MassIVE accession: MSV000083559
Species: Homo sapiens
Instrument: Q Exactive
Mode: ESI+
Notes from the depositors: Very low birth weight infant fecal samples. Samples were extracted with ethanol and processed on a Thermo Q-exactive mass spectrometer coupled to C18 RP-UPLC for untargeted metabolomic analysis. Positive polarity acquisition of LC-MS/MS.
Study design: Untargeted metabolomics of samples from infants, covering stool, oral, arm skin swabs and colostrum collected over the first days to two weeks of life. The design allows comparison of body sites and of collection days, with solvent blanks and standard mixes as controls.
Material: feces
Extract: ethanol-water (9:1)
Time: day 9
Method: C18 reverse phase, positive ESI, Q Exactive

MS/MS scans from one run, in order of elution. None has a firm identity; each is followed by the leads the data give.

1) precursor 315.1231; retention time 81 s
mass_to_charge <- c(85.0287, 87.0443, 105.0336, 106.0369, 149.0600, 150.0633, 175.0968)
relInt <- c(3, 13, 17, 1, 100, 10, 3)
annotation <- c(NA, "C4H7O2+", "C7H5O+ benzoyl", NA, "C9H9O2+", NA, NA)
What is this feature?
Likely Diethylene glycol dibenzoate, O=C(OCCOCCOC(=O)c1ccccc1)c1ccccc1 (C18H18O5, [M+H]+).
Chance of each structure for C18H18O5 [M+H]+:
Diethylene glycol dibenzoate, O=C(OCCOCCOC(=O)c1ccccc1)c1ccccc1 84%
not listed 16%

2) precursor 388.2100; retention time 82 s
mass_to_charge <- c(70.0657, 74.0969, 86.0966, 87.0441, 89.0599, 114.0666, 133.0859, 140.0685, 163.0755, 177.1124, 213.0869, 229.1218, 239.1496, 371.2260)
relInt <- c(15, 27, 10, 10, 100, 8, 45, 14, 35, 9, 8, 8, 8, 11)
annotation <- c("C4H8N+", "C4H12N+", "C5H12N+", "C4H7O2+", NA, NA, NA, NA, "C10H11O2+", NA, NA, "C15H17O2+", NA, NA)
What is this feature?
Best ion formula, uncertain: C22H30NO5+.

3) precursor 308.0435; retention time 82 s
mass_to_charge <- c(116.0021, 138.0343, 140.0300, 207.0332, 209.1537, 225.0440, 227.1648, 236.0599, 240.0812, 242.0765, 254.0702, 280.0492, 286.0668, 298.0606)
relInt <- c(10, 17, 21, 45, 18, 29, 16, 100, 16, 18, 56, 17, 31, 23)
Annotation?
Neutral losses: CO to 280.0492.

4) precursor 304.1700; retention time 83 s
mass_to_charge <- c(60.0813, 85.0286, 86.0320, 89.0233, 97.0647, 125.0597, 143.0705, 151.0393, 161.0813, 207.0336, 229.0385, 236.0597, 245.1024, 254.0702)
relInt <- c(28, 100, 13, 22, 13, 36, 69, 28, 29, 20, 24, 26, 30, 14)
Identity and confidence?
Fragments with one fitting formula: 89.0233 C3H5O3+, 85.0286 C4H5O2+, 60.0813 C3H10N+. Often a marker: 85.0286 (the acylcarnitine marker); isomers are possible.

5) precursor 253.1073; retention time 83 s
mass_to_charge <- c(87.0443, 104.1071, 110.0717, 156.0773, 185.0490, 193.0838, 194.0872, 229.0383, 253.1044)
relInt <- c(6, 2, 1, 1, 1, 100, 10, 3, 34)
annotation <- c("C4H7O2+", NA, NA, NA, NA, "C9H14NaO3+ (C2H4O2 lost)", NA, NA, "C11H18NaO5+ precursor")
Best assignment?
Best ion formula, uncertain: C11H18NaO5+.

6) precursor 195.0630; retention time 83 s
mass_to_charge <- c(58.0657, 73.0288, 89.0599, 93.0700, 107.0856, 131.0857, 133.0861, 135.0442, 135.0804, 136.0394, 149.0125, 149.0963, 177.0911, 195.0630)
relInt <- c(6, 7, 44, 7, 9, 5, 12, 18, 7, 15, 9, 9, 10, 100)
annotation <- c(NA, "C3H5O2+", "C4H9O2+", "C7H9+", NA, NA, NA, "C8H7O2+ (H5NaO2 lost)", NA, NA, NA, NA, NA, "C8H12NaO4+ precursor")
What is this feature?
Best ion formula, uncertain: C8H12NaO4+.

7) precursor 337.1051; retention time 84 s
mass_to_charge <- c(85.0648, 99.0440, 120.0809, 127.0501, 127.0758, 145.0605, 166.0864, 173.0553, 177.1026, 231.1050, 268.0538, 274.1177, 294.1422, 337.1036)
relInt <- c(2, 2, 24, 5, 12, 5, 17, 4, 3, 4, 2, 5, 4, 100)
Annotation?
Fragments with one fitting formula: 173.0553 C6H9N2O4+, 145.0605 C5H9N2O3+, 127.0758 C7H11O2+, 127.0501 C5H7N2O2+, 120.0809 C8H10N+. Often a marker: 120.0809 (phenylalanine immonium); isomers are possible.

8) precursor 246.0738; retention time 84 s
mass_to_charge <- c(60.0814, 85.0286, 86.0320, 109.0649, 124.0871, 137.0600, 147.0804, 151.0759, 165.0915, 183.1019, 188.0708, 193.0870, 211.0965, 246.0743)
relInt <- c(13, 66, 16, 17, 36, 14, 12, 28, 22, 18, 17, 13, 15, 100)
annotation <- c("C3H10N+", "C4H5O2+", NA, "C7H9O+", NA, "C8H9O2+", "C10H11O+ (CH2NNaO3 lost)", "C9H11O2+ (C2H2NNaO2 lost)", "C10H13O2+ (CNNaO2 lost)", NA, "C11H10NO2+ (H3NaO2 lost)", "C11H13O3+ (NNaO lost)", NA, "C11H13NNaO4+ precursor")
Identity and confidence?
Best ion formula, uncertain: C11H13NNaO4+. This scan alone may not settle the call.

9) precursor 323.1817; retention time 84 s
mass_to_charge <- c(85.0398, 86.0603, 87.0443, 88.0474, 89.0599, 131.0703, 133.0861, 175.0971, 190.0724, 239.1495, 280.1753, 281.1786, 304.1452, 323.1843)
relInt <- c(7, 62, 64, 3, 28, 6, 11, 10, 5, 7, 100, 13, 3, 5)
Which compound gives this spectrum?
Neutral losses: HNCO to 280.1753. Fragments with one fitting formula: 89.0599 C4H9O2+, 87.0443 C4H7O2+, 86.0603 C4H8NO+, 85.0398 C3H5N2O+. Often a marker: 89.0599 (polyethylene glycol unit); isomers are possible. Ranked ion formulas (unconfirmed): C13H27N2O7+ (87% of fragment height).

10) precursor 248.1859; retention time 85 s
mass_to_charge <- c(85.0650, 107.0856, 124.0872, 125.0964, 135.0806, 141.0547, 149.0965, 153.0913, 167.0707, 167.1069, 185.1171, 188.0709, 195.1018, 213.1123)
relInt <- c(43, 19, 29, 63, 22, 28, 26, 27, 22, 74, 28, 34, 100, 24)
annotation <- c("C5H9O+", "C8H11+", NA, "C8H13O+", "C9H11O+", NA, "C10H13O+ (C2H13NO3 lost)", "C9H13O2+ (C3H13NO2 lost)", NA, "C10H15O2+ (C2H11NO2 lost)", "C10H17O3+ (C2H9NO lost)", NA, NA, NA)
Which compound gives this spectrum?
Likely formula C12H22O4 ([M+NH4]+, ion C12H26NO4+).

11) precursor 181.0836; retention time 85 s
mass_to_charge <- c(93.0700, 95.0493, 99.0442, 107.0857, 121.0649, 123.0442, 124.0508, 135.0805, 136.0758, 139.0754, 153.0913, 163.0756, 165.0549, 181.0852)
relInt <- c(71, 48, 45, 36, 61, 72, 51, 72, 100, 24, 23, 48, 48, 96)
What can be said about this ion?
Best ion formula, uncertain: C8H14NaO3+. This scan alone may not settle the call.

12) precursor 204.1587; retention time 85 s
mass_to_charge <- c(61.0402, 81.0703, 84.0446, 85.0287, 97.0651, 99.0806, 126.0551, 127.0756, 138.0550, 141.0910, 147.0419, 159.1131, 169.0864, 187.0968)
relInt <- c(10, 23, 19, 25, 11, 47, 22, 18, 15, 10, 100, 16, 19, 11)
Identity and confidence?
Likely formula C10H18O3 ([M+NH4]+, ion C10H22NO3+). Much of the strong signal is not assigned to this ion.

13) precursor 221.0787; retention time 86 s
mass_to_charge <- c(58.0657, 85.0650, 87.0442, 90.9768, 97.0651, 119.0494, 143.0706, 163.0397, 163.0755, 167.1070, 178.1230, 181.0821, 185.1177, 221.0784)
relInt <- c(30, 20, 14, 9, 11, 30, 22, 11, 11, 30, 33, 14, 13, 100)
annotation <- c(NA, "C5H9O+", "C4H7O2+", NA, "C6H9O+", "C8H7O+", "C7H11O3+ (C3H3NaO lost)", NA, "C10H11O2+ (H3NaO2 lost)", NA, NA, NA, NA, "C10H14NaO4+ precursor")
Which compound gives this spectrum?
Likely formula C10H14O4 ([M+Na]+, ion C10H14NaO4+).
Chance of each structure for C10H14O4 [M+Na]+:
Guaifenesin, COc1ccccc1OCC(O)CO 17%
not listed 83%

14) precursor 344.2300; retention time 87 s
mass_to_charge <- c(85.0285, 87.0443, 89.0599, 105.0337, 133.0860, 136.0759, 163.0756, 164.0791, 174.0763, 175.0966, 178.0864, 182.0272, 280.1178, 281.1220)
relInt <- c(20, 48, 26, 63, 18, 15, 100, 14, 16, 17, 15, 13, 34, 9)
annotation <- c("C4H5O2+", "C4H7O2+", "C4H9O2+", "C7H5O+", "C6H13O3+", NA, "C10H11O2+", NA, "C7H12NO4+", "C8H15O4+", "C10H12NO2+", NA, NA, NA)
Best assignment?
[M+NH4]+ of C14H30O8; best candidate, uncertain: heptaethylene glycol, OCCOCCOCCOCCOCCOCCOCCO.
Chance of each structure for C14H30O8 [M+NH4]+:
heptaethylene glycol, OCCOCCOCCOCCOCCOCCOCCO 70%
not listed 30%

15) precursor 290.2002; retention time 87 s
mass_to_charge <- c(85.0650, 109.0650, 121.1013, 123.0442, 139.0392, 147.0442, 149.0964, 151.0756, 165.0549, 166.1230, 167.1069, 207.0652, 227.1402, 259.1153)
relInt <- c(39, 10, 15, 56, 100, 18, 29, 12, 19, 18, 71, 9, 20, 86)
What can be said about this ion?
Unknown.

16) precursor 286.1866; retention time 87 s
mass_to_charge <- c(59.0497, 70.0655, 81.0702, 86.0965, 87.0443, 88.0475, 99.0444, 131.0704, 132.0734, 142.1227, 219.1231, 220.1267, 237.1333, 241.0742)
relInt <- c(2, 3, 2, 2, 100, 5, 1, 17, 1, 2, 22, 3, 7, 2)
annotation <- c(NA, NA, NA, NA, "C4H7O2+", NA, NA, "C6H11O3+", NA, NA, "C10H19O5+ (CH9NO2 lost)", NA, "C10H21O6+ (CH7NO lost)", NA)
Annotation?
Likely formula C11H24O7 ([M+NH4]+, ion C11H28NO7+).
Chance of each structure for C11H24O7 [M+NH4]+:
COC(O)COCCOCCOCCOCCO 15%
not listed 85%

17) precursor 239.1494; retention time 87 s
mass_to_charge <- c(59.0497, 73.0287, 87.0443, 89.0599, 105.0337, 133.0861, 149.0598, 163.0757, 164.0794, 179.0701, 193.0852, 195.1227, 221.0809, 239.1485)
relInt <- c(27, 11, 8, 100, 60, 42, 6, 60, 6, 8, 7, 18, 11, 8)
annotation <- c("C3H7O+", "C3H5O2+", "C4H7O2+", "C4H9O2+", "C7H5O+", "C6H13O3+", NA, NA, NA, NA, NA, "C8H19O5+ (C2H4O lost)", NA, "C10H23O6+ precursor")
Identity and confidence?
[M+H]+ of C10H22O6; probably pentaethylene glycol, OCCOCCOCCOCCOCCO or a near isomer.
Chance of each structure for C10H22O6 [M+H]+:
pentaethylene glycol, OCCOCCOCCOCCOCCO 44%
not listed 56%

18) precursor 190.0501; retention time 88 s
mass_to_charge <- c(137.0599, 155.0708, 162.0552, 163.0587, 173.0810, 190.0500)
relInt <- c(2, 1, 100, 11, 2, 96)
annotation <- c(NA, NA, "C9H8NO2+ (CO lost)", NA, NA, "C10H8NO3+ precursor")
Which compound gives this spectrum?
Likely Kynurenic acid, O=C(O)c1cc(=O)c2ccccc2[nH]1 (C10H7NO3, [M+H]+).
Chance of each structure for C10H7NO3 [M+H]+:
Kynurenic acid, O=C(O)c1cc(=O)c2ccccc2[nH]1 78%
not listed 22%

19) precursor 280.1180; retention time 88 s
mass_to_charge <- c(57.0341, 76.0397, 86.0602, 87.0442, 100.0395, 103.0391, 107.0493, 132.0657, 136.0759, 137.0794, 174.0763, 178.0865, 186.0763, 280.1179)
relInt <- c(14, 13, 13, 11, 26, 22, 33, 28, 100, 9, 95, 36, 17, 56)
annotation <- c("C3H5O+", "C2H6NO2+", "C4H8NO+", "C4H7O2+", "C4H6NO2+", "C4H7O3+", "C7H7O+", "C5H10NO3+", "C8H10NO+", NA, "C7H12NO4+", "C10H12NO2+", "C8H12NO4+ (C6H6O lost)", "C14H18NO5+ precursor")
What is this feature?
Likely formula C14H17NO5 ([M+H]+, ion C14H18NO5+).

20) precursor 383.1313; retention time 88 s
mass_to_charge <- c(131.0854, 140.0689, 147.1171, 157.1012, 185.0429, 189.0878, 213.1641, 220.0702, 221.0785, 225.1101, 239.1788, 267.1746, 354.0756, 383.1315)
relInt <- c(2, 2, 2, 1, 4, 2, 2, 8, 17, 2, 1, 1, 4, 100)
annotation <- c("C10H11+", NA, "C11H15+", "C12H13+", "C6H10NaO5+", "C10H14NaO2+", NA, "C10H13NaO4+•", "C10H14NaO4+", "C10H18NaO4+", NA, NA, NA, "C16H24NaO9+ precursor")
What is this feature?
Likely formula C16H24O9 ([M+Na]+, ion C16H24NaO9+).

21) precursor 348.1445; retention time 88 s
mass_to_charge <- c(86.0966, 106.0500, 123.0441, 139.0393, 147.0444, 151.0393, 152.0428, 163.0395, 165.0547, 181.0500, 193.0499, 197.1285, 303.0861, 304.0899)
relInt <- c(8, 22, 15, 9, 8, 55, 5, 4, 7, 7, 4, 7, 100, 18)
annotation <- c("C5H12N+", "C3H8NO3+", "C7H7O2+", "C7H7O3+", "C9H7O2+", "C8H7O3+", NA, "C9H7O3+", "C9H9O3+", "C9H9O4+", "C10H9O4+", NA, "C16H15O6+ (C2H7N lost)", NA)
Identity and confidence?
Likely formula C18H21NO6 ([M+H]+, ion C18H22NO6+).

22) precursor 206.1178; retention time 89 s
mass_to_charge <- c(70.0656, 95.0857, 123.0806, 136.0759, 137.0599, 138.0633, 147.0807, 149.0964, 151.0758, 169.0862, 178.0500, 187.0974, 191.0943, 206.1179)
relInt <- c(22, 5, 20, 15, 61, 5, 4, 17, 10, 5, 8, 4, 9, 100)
annotation <- c("C4H8N+", "C7H11+", "C8H11O+ (C4H5NO lost)", "C8H10NO+ (C4H6O lost)", "C8H9O2+ (C4H7N lost)", NA, "C10H11O+ (C2H5NO lost)", "C10H13O+ (C2H3NO lost)", "C9H11O2+ (C3H5N lost)", NA, NA, NA, "C11H13NO2+•", "C12H16NO2+ precursor")
Identity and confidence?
Best ion formula, uncertain: C12H16NO2+.

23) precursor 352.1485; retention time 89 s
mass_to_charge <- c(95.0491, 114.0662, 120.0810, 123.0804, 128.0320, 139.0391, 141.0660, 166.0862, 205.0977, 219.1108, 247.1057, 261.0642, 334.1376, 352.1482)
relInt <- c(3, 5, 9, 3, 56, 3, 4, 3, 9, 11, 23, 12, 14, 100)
annotation <- c("C6H7O+", "C4H8N3O+", "C8H10N+", "C8H11O+", "C3H7NNaO3+", "C7H7O3+", "C6H9N2O2+", "C9H12NO2+", "C11H13N2O2+", "C10H16N2NaO2+", "C11H16N2NaO3+", NA, "C14H21N3NaO5+ (H2O lost)", "C14H23N3NaO6+ precursor")
Annotation?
Best ion formula, uncertain: C14H23N3NaO6+. This spectrum alone may not be enough to confirm it.

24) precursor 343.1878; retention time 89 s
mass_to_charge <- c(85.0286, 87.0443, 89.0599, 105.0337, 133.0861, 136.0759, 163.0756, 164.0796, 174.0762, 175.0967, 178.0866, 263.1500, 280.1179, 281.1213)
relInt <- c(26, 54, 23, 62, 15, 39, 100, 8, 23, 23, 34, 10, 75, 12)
annotation <- c("C4H5O2+", "C4H7O2+", "C4H9O2+", "C7H5O+", "C6H13O3+", "C8H10NO+", "C10H11O2+", NA, "C7H12NO4+", "C8H15O4+", "C10H12NO2+", "C12H23O6+ (C4H4N2 lost)", "C14H18NO5+ (C2H9NO lost)", NA)
Best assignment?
Likely formula C16H23NO6 ([M+NH4]+, ion C16H27N2O6+).

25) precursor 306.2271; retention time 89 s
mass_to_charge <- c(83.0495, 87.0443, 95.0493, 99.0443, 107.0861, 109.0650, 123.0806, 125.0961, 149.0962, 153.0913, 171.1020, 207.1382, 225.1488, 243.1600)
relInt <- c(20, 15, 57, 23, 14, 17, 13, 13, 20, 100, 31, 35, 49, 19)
annotation <- c("C5H7O+", "C4H7O2+", "C6H7O+", "C5H7O2+", "C8H11+", "C7H9O+", "C8H11O+", "C8H13O+", "C10H13O+", "C9H13O2+", NA, "C13H19O2+ (C2H13NO3 lost)", "C13H21O3+ (C2H11NO2 lost)", "C13H23O4+ (C2H9NO lost)")
Identity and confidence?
Best ion formula, uncertain: C15H32NO5+.

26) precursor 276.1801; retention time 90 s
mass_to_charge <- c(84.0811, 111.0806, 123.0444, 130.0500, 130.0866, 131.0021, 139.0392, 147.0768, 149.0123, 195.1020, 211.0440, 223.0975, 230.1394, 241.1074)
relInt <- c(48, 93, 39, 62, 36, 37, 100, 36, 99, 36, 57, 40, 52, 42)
annotation <- c("C5H10N+", "C7H11O+", "C7H7O2+", "C5H8NO3+", "C6H12NO2+", NA, "C7H7O3+", NA, NA, "C11H15O3+ (C2H11NO2 lost)", NA, NA, "C11H20NO4+ (C2H6O lost)", NA)
Annotation?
The ion is C13H26NO5+. This scan alone may not settle the call.

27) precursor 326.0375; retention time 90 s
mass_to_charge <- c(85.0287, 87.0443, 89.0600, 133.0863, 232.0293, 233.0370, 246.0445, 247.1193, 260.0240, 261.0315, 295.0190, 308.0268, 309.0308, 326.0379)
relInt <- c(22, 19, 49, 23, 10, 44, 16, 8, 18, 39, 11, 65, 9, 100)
annotation <- c("C4H5O2+", "C4H7O2+", NA, NA, "C9H6N5OS+ (C2H6O2S lost)", NA, "C10H8N5OS+ (CH4O2S lost)", NA, "C10H6N5O2S+ (CH6OS lost)", "C10H7N5O2S+•", "C10H9N5O2S2+•", "C11H10N5O2S2+ (H2O lost)", NA, "C11H12N5O3S2+ precursor")
Identity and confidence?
Likely Urothion, CSc1c(C(O)CO)sc2nc3nc(N)[nH]c(=O)c3nc12 (C11H11N5O3S2, [M+H]+).
Chance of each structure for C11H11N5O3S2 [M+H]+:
Urothion, CSc1c(C(O)CO)sc2nc3nc(N)[nH]c(=O)c3nc12 74%
not listed 26%

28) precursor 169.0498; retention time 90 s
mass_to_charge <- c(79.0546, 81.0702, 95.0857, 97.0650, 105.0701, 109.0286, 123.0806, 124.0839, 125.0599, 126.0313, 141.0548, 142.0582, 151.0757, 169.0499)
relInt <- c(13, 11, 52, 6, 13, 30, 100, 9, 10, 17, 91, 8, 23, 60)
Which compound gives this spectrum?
Likely formula C8H8O4 ([M+H]+, ion C8H9O4+).

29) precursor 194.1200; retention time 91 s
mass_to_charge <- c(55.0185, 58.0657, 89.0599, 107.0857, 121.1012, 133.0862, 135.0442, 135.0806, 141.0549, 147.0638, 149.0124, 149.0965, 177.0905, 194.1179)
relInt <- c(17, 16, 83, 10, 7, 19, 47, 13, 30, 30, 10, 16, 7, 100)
annotation <- c("C3H3O+", "C3H8N+", NA, "C8H11+ (C3H5NO2 lost)", "C9H13+ (C2H3NO2 lost)", NA, "C8H7O2+ (C3H9N lost)", "C9H11O+ (C2H5NO lost)", NA, NA, NA, "C10H13O+ (CH3NO lost)", "C11H13O2+ (NH3 lost)", "C11H16NO2+ precursor")
Identity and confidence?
Likely formula C11H15NO2 ([M+H]+, ion C11H16NO2+).
